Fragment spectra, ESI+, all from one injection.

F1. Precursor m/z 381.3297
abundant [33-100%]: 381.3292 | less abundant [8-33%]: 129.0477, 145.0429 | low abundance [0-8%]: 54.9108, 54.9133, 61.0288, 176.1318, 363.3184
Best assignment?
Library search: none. Formula: undetermined. Neutral losses: H2O to 363.3184. By mass alone: 61.0288 C2H5O2+. Eluted at 502 s.

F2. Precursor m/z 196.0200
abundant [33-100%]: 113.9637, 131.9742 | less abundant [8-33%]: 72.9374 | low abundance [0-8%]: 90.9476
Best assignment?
Reads as inorganic or metal-containing ion. (p = 0.80). Eluted at 456 s.

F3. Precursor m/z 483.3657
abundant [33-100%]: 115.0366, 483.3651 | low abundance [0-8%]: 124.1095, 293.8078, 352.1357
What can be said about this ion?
Tentative composition C26H52NaO6+. (p = 0.52). Eluted at 462 s.
Assigned peaks: 115.0366 C3H8NaO3+ | 483.3651 precursor

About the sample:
Organism or sample type: Rattus norvegicus
Instrument: Q Exactive
Preparation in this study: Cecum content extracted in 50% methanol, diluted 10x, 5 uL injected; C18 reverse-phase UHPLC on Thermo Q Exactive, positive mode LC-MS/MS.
Run details: setting: site MI; extract: 50% MeOH; material: cecum; method: C18 reverse phase, positive mode, Q Exactive
Data set: CMI - SEED - Cecum Metabolomics
MassIVE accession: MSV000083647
